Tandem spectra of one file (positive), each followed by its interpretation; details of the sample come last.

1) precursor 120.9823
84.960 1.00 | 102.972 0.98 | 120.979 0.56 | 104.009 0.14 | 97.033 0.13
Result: Reads as inorganic or metal-containing ion. This scan alone may not settle the call. RT = 308 s

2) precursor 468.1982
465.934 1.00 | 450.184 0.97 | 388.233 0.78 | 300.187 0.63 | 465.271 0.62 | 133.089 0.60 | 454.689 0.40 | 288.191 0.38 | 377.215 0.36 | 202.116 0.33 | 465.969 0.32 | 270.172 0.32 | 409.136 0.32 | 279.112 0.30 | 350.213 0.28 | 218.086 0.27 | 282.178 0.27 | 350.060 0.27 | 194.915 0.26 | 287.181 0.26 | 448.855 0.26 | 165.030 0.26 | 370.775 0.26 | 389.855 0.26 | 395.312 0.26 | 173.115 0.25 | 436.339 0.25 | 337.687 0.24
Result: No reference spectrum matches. No formula scored well. Mass differences fit H2O to 450.184, HPO3 to 388.233. RT = 302 s

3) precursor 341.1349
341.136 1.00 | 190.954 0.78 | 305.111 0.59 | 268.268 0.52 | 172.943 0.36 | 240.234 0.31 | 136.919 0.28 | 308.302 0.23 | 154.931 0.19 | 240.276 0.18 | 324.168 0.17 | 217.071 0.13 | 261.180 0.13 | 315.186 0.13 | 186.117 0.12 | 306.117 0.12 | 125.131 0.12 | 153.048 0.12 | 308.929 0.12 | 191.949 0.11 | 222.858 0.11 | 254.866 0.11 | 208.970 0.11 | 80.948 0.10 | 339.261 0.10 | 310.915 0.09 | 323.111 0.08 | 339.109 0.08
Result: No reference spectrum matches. No formula scored well. Mass differences fit SO3 to 261.180. By mass alone: 125.131 C9H17+. RT = 322 s

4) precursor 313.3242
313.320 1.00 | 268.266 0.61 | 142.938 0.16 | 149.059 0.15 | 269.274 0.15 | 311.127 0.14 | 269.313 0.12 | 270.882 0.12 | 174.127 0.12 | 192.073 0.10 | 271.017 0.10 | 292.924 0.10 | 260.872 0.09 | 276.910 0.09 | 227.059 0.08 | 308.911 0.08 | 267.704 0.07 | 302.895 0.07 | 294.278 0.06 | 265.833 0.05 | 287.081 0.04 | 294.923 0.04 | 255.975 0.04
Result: Best ion formula, uncertain: C19H41N2O+. This scan alone may not settle the call. RT = 322 s

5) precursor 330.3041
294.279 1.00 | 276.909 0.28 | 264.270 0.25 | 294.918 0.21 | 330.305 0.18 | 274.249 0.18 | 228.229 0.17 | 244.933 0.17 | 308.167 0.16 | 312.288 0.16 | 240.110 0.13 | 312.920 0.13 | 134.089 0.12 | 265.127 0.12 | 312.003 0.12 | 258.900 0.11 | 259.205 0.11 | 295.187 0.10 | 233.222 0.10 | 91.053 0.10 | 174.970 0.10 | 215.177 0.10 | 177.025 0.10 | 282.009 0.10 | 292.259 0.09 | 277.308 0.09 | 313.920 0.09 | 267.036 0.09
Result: Best ion formula, uncertain: C19H40NO3+. This scan alone may not settle the call. Some main peaks are unassigned, so the spectrum may be mixed. RT = 308 s

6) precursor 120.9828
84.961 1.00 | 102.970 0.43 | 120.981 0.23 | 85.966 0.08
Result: Reads as inorganic or metal-containing ion. This scan alone may not settle the call. RT = 301 s

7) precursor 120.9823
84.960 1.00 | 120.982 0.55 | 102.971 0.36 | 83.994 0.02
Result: Reads as inorganic or metal-containing ion. This scan alone may not settle the call. RT = 311 s

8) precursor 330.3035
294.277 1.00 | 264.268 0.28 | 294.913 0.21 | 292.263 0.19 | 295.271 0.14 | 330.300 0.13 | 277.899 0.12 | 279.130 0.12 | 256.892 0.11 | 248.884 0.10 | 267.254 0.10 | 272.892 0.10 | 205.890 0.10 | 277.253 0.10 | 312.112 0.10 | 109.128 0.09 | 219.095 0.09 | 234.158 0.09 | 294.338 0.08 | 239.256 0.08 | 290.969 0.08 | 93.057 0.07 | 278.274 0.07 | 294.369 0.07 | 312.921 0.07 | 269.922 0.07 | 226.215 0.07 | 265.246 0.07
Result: Ion formula C19H40NO3+; adduct and structure open. This scan alone may not settle the call. RT = 302 s.
Annotated peaks: 330.300 C19H40NO3+ precursor | 294.277 C19H36NO+ | 277.253 C19H33O+ | 264.268 C18H34N+ | 226.215 C14H28NO+

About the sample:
Organism or sample type: Homo sapiens
Instrument: maXis
This injection: extract: ethanol-water 1:1; material: facial skin swab; method: C18 reverse phase, ESI positive, maXis; clinical group: healthy
Title: Shiseido skin samples
Tags: skin, beauty products
